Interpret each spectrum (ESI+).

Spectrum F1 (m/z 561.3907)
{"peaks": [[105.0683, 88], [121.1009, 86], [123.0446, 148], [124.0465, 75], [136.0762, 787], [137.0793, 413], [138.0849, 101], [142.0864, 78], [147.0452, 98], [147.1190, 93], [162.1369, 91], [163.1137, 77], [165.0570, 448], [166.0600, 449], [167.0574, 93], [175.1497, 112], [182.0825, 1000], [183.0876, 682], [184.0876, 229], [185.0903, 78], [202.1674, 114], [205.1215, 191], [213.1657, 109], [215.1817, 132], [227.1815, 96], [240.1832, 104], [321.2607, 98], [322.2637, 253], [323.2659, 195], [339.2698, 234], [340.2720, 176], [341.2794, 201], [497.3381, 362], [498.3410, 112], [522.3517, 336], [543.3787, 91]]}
Assigned ions: 182.0825 C9H12NO3+, 136.0762 C8H10NO+. Ion C32H53N2O6+, likely [M+H]+ of C32H52N2O6; structure open. Retention time: 299 s.
Structure candidates for C32H52N2O6 [M+H]+, most likely first: 0.12 CCCCCCCCC=CCCCCCCCCCC(=O)NC(CO)C(=O)NC(Cc1ccc(O)cc1)C(=O)O (in silico); 0.88 other

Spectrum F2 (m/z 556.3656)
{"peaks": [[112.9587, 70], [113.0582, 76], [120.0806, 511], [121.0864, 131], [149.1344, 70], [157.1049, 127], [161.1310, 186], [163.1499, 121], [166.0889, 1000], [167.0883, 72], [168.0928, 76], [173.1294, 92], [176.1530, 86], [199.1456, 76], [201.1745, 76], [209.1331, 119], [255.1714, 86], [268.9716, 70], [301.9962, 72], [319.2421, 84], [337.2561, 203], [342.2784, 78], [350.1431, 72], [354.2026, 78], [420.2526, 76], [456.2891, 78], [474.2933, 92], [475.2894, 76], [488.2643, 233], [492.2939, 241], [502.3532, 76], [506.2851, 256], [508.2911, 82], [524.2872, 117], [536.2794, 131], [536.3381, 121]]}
Main product ions: 319.2421 C24H31+, 209.1331 C16H17+, 120.0806 C8H10N+. Tentative composition C33H50NO6+. Some main peaks are unassigned, so the spectrum may be mixed. Retention time: 263 s.

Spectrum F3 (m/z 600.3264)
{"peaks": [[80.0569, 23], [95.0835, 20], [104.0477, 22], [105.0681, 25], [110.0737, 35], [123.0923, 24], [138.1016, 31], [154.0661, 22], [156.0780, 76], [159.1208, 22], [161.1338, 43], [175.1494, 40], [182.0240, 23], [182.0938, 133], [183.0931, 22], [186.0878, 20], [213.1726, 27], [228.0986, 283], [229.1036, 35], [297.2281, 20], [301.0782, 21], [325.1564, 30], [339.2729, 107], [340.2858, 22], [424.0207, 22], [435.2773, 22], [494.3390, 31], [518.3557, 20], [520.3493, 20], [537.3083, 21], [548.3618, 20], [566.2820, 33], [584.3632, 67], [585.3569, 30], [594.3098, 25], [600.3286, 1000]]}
Small ions: 161.1338 C12H17+, 123.0923 C7H11N2+. Retention time: 295 s.

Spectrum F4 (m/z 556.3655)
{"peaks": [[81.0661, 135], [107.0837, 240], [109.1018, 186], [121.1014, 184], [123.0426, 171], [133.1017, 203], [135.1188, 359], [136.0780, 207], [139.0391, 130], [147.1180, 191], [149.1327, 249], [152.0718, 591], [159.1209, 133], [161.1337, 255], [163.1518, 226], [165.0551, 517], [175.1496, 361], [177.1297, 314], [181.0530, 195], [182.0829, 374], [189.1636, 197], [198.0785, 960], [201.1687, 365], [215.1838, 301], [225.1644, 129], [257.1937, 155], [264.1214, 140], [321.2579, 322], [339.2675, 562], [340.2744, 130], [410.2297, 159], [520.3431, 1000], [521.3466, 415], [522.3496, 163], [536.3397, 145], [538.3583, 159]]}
Ion C33H50NO6+, likely [M+H]+ of C33H49NO6; structure open. Retention time: 285 s.

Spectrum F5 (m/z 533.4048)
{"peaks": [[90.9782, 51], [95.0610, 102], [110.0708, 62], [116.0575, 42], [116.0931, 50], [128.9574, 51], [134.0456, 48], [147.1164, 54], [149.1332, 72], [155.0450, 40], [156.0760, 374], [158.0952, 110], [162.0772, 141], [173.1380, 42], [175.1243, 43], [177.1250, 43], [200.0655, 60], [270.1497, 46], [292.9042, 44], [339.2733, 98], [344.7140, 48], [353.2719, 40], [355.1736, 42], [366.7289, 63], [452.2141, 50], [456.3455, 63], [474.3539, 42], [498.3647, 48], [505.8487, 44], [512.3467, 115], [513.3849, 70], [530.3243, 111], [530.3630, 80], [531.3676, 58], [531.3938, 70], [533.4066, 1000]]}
Small ions: 155.0450 C6H7N2O3+, 149.1332 C11H17+, 95.0610 C5H7N2+. Retention time: 293 s.

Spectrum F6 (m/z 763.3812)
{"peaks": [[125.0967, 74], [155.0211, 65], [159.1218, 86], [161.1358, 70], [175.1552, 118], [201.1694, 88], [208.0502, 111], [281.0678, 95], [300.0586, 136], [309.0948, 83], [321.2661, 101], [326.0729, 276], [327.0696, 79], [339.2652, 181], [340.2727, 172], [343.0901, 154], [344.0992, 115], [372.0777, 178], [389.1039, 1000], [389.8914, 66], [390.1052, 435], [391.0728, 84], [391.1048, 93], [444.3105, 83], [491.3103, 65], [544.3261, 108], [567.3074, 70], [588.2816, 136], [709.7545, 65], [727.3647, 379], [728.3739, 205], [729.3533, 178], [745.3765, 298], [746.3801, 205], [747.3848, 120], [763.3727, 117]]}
Neutral losses: 2 H2O to 727.3647. Small ions: 125.0967 C8H13O+. Retention time: 268 s.

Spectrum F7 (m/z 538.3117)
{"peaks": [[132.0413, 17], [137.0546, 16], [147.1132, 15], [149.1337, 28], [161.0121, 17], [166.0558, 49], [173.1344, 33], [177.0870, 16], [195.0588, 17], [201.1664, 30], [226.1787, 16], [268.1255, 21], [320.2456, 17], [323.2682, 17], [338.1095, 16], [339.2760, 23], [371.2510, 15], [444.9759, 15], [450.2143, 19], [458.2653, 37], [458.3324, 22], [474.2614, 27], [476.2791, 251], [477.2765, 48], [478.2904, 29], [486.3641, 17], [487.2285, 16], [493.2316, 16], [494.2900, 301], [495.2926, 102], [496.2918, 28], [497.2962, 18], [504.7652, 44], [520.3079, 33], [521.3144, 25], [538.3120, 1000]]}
Small ions: 149.1337 C11H17+, 147.1132 C6H15N2O2+. Retention time: 272 s.

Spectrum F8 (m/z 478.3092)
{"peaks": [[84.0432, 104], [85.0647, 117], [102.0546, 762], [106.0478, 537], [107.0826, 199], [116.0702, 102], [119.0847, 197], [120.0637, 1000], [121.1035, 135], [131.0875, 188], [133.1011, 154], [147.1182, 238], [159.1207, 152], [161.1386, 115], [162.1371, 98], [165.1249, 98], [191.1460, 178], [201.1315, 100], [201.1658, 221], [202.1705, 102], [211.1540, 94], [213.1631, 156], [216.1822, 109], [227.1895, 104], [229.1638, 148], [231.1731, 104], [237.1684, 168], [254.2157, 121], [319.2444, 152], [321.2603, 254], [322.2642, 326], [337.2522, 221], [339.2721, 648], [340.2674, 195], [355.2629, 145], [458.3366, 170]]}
Small ions: 147.1182 C11H15+, 133.1011 C10H13+, 102.0546 C4H8NO2+. Retention time: 274 s.

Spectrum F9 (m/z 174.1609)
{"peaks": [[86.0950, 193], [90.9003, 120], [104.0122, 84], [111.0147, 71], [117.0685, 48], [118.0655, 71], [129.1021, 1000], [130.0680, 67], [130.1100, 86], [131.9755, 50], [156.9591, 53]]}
Tentative composition C8H20N3O+. Retention time: 279 s.

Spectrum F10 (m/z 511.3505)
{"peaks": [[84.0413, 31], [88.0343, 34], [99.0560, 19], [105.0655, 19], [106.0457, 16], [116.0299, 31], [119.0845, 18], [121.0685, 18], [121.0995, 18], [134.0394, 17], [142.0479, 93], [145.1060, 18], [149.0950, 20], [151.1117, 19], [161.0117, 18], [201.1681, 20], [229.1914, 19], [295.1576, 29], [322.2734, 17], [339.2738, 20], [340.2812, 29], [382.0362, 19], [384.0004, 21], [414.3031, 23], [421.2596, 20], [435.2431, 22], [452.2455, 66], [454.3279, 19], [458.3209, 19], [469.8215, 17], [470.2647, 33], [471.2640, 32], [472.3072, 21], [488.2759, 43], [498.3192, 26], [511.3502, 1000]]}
Small ions: 105.0655 C3H9N2O2+, 99.0560 C4H7N2O+. Retention time: 274 s.

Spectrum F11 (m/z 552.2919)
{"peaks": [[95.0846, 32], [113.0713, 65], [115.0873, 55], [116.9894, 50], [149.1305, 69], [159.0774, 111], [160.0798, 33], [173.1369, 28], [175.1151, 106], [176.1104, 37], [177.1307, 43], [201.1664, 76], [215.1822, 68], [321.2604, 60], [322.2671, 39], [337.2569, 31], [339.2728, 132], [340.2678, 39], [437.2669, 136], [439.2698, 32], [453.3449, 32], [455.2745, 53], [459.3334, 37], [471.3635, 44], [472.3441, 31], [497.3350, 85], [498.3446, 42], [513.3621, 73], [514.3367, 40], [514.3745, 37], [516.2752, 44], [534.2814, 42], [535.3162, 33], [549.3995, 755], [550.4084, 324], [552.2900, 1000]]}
Small ions: 159.0774 C6H11N2O3+, 115.0873 C5H11N2O+, 113.0713 C5H9N2O+. Retention time: 266 s.

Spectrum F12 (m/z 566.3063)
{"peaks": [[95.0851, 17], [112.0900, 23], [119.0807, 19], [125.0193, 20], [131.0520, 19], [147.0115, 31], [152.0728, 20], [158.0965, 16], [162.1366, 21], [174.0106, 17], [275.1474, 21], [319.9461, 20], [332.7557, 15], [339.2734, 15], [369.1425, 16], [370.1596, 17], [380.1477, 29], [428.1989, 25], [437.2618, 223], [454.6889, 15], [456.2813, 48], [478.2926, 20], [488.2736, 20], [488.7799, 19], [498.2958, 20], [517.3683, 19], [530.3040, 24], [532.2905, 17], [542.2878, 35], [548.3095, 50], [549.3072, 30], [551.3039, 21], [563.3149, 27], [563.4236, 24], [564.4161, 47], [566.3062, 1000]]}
Small ions: 158.0965 C11H12N+, 95.0851 C7H11+. Retention time: 267 s.

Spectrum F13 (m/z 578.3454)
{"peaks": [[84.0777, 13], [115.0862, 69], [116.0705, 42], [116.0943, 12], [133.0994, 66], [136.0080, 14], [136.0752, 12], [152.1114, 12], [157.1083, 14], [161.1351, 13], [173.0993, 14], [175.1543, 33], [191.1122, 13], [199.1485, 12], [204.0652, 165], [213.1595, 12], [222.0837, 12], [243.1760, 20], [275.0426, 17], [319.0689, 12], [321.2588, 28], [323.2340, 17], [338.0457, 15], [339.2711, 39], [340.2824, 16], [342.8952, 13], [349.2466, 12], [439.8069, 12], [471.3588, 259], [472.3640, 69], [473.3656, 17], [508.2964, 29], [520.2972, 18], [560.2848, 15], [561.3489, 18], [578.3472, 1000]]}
Ion formula C33H49NNaO6+; adduct and structure open. A better scan would help confirm this. Retention time: 294 s.

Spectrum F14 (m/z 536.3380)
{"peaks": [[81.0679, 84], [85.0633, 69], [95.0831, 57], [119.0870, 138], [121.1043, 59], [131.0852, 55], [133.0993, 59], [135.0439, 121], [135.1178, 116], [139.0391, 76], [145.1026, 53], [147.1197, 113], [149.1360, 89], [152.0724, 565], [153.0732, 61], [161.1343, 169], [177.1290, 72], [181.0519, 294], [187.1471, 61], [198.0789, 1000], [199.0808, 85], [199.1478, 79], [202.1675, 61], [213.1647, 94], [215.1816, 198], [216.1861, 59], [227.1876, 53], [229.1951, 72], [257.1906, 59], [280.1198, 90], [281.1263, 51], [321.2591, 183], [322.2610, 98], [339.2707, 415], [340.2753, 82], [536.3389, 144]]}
Ion formula C33H46NO5+; adduct and structure open. A better scan would help confirm this. Some main peaks are unassigned, so the spectrum may be mixed. Retention time: 281 s.

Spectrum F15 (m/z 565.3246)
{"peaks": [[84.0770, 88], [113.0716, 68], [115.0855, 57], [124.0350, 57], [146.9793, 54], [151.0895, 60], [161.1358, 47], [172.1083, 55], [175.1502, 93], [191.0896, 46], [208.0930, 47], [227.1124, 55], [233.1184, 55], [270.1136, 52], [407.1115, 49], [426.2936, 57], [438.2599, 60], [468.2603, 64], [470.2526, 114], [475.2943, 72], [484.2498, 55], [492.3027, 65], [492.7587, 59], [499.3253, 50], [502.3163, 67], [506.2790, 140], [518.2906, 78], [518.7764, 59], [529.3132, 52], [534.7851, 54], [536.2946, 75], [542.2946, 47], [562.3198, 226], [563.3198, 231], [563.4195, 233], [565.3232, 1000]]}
Small ions: 172.1083 C7H14N3O2+, 113.0716 C5H9N2O+. Retention time: 258 s.

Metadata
Mass spectrometer: maXis
Run type: standard
Material: synthetic conjugated bile acid mixture (bile acids CA, CDCA, DCA, HDCA, UDCA, muricholic acids with amino acids)
Method: maXis Q-ToF LC-MS/MS
Project: Synthetic Conjugated Bile Acid Mixtures qtof
